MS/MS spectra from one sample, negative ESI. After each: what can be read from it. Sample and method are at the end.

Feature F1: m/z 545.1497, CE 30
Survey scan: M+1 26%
61.8903:49 63.0207:45 173.0440:109[C7H9O5-] 191.0549:999[C7H11O6-] 353.0855:119[C16H17O9-] 424.1439:55
Call: Tentative composition C23H29O15-. Confidence 0.60. tR 9.7 min.

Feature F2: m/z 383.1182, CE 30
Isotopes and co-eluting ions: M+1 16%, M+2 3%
85.0280:11 191.0547:999[C7H11O6-]
Call: Tentative composition C14H23O12-. Confidence 0.86. tR 9.7 min.

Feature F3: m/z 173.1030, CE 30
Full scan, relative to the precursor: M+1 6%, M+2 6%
93.0330:50 131.0810:999[C5H11N2O2-] 156.0764:45[C6H10N3O2-] 173.1023:105[C6H13N4O2- (precursor)]
Call: [M-H]- of C6H14N4O2; best candidate, uncertain: Arginine, NC(N)=NCCCC(N)C(=O)O. Likely class: Carboxylic acids and derivatives. Confidence 0.64. tR 9.7 min.
Chance of each structure for C6H14N4O2 [M-H]-: Arginine, NC(N)=NCCCC(N)C(=O)O, p=64%; something else, p=36%

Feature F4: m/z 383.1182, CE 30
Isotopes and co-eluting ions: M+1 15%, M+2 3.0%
191.0547:999[C7H11O6-] 191.0963:12
Call: Tentative composition C14H23O12-. Confidence 0.86. tR 9.8 min.

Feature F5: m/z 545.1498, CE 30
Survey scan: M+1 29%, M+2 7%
63.9949:46 119.0900:53 173.0433:118[C7H9O5-] 179.0351:55 191.0548:999[C7H11O6-] 195.9610:49 353.0863:187
Call: Tentative composition C23H29O15-. Confidence 0.60. tR 9.8 min.

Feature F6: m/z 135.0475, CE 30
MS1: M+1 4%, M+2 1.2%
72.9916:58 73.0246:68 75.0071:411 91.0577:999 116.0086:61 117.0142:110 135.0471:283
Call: Mass differences fit CO2 to 91.0577. tR 9.8 min.

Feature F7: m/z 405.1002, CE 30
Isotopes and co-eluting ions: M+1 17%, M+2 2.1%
60.0215:13 70.0403:12 93.9766:13 119.9784:13 191.0548:999[C7H11O6-] 405.1009:328[C14H22NaO12- (precursor)]
Call: Tentative composition C14H22NaO12-. This ion alone may not settle the call. Confidence 0.85. tR 9.8 min.

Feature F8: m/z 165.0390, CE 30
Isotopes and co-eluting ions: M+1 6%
57.0329:44 59.0123:76[C2H3O2- acetate or sugar cross-ring ion] 72.9915:38 75.0072:999[C2H3O3-] 83.0123:43[C4H3O2-] 96.9681:147 121.0281:176 129.0177:71[C5H5O4-] 147.0284:86[C5H7O5-] 165.0393:974[C5H9O6- (precursor)]
Call: Likely Xylonic acid, O=C(O)C(O)C(O)C(O)CO (C5H10O6, [M-H]-). Likely class: Organooxygen compounds. Confidence 0.78. tR 9.8 min.
Chance of each structure for C5H10O6 [M-H]-: Xylonic acid, O=C(O)C(O)C(O)C(O)CO, p=78%; something else, p=22%

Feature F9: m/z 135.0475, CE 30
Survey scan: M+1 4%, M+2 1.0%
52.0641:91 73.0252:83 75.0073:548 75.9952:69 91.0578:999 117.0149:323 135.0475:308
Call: Mass differences fit CO2 to 91.0578. tR 9.8 min.

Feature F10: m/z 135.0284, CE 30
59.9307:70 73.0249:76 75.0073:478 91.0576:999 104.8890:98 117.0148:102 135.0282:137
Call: Mass differences fit C2H4O2 to 75.0073. By mass alone: 75.0073 C2H3O3-. The spectrum may be mixed. tR 9.8 min.

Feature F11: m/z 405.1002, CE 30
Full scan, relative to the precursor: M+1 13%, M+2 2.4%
65.9357:11 191.0547:999[C7H11O6-] 198.0812:55 304.2012:17 316.9935:12 356.8059:12 405.0999:298[C14H22NaO12- (precursor)]
Call: Tentative composition C14H22NaO12-. This ion alone may not settle the call. Confidence 0.85. tR 9.9 min.

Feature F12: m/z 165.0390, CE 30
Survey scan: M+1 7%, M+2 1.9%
59.0123:67[C2H3O2- acetate or sugar cross-ring ion] 71.0122:29 75.0072:999[C2H3O3-] 83.0697:29 85.0279:37 96.9678:49 99.0074:55[C4H3O3-] 121.0277:106 129.0180:105[C5H5O4-] 147.0284:174[C5H7O5-] 165.0390:867[C5H9O6- (precursor)]
Call: Likely Xylonic acid, O=C(O)C(O)C(O)C(O)CO (C5H10O6, [M-H]-). Likely class: Organooxygen compounds. Confidence 0.76. tR 9.9 min.
Chance of each structure for C5H10O6 [M-H]-: Xylonic acid, O=C(O)C(O)C(O)C(O)CO, p=76%; something else, p=24%

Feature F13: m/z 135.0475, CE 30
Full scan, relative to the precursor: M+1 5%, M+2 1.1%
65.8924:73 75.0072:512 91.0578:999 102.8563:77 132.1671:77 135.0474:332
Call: Mass differences fit CO2 to 91.0578. tR 9.9 min.

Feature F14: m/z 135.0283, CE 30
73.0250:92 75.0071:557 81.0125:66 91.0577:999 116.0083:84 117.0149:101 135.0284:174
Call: Mass differences fit C2H4O2 to 75.0071. By mass alone: 75.0071 C2H3O3-. The spectrum may be mixed. tR 9.9 min.

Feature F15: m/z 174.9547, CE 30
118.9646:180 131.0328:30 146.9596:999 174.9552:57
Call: Likely inorganic or metal-containing ion. This scan alone may not settle the call. Confidence 0.78. tR 9.9 min.

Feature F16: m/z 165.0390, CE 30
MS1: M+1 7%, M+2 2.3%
57.0329:29 59.0123:101[C2H3O2- acetate or sugar cross-ring ion] 71.0123:46[C3H3O2-] 73.8876:22 75.0072:999[C2H3O3-] 83.9465:32 87.0072:38 96.9682:100 121.0282:60 128.0952:24 129.0182:116[C5H5O4-] 147.0289:155[C5H7O5-] 165.0390:749[C5H9O6- (precursor)]
Call: Likely Xylonic acid, O=C(O)C(O)C(O)C(O)CO (C5H10O6, [M-H]-). Likely class: Organooxygen compounds. Confidence 0.76. tR 9.9 min.
Chance of each structure for C5H10O6 [M-H]-: Xylonic acid, O=C(O)C(O)C(O)C(O)CO, p=76%; something else, p=24%

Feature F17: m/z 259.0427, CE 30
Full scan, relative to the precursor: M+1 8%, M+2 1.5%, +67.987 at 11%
85.0279:11 191.0259:12 191.0348:20 191.0549:999[C7H11O6- quinate] 259.0429:16[C8H12NaO8- (precursor)]
Call: Likely Quinic acid, O=C(O)C1(O)CC(O)C(O)C(O)C1 (C7H12O6, [M-H+HCOONa]-). Likely class: Organooxygen compounds. This ion alone may not settle the call. Confidence 0.73. tR 9.9 min.

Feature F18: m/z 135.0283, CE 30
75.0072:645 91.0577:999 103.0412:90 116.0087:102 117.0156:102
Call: Mass differences fit C2H4O2 to 75.0072. By mass alone: 75.0072 C2H3O3-. The spectrum may be mixed. tR 10.0 min.

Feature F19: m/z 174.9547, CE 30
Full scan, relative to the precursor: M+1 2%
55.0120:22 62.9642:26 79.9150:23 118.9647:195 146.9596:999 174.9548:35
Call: Likely inorganic or metal-containing ion. Confidence 0.65. tR 10.0 min.

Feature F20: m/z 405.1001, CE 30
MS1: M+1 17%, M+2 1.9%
191.0548:999[C7H11O6-] 198.0784:35 405.0996:323[C14H22NaO12- (precursor)]
Call: Tentative composition C14H22NaO12-. This ion alone may not settle the call. Confidence 0.85. tR 10.0 min.

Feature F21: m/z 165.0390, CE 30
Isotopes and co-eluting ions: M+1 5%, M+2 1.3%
55.9774:15 59.0122:83 64.0522:14 72.0317:15 72.9916:29 73.0637:15 75.0072:999[C2H3O3-] 85.0278:31 87.0073:29 96.9680:67 99.0072:34 121.0282:32 129.0176:108[C5H5O4-] 147.0282:86[C5H7O5-] 165.0389:773[C5H9O6- (precursor)]
Call: Likely Xylonic acid, O=C(O)C(O)C(O)C(O)CO (C5H10O6, [M-H]-). Likely class: Organooxygen compounds. Confidence 0.77. tR 10.0 min.
Chance of each structure for C5H10O6 [M-H]-: Xylonic acid, O=C(O)C(O)C(O)C(O)CO, p=77%; something else, p=23%

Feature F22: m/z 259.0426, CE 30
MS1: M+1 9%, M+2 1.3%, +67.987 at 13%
85.0280:11 114.0179:12 145.0969:19 149.9289:11 191.0547:999[C7H11O6- quinate] 241.1290:15
Call: Likely Quinic acid, O=C(O)C1(O)CC(O)C(O)C(O)C1 (C7H12O6, [M-H+HCOONa]-). Likely class: Organooxygen compounds. This ion alone may not settle the call. Confidence 0.72. tR 10.0 min.

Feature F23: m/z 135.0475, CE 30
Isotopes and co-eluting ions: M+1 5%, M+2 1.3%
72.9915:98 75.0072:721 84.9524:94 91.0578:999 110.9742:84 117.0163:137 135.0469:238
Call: Mass differences fit CO2 to 91.0578. tR 10.0 min.

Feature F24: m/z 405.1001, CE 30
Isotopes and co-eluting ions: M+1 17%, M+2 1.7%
191.0547:999[C7H11O6-] 198.0775:22 198.0983:16 405.0999:326[C14H22NaO12- (precursor)]
Call: Tentative composition C14H22NaO12-. This ion alone may not settle the call. Confidence 0.85. tR 10.0 min.

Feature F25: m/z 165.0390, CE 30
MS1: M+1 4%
57.0329:29 58.0345:13 59.0124:114[C2H3O2- acetate or sugar cross-ring ion] 71.0122:25 72.9915:26 75.0072:999[C2H3O3-] 85.0278:19 87.0070:60[C3H3O3-] 96.9584:90 96.9679:31 99.0073:18 121.0280:53 129.0174:141[C5H5O4-] 147.0283:119[C5H7O5-] 165.0390:796[C5H9O6- (precursor)]
Call: Likely Xylonic acid, O=C(O)C(O)C(O)C(O)CO (C5H10O6, [M-H]-). Likely class: Organooxygen compounds. Confidence 0.77. tR 10.0 min.
Chance of each structure for C5H10O6 [M-H]-: Xylonic acid, O=C(O)C(O)C(O)C(O)CO, p=77%; something else, p=23%

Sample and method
Source: Homo sapiens
Instrument: Thermo Q Exactive Plus Orbitrap
Study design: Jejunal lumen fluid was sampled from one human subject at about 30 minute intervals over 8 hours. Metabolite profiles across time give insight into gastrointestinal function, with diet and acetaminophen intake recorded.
Material: jejunum lumen supernatant
Time: time point 15
Method: HILIC, negative mode
Sample metadata: factor: Time point 15
Study: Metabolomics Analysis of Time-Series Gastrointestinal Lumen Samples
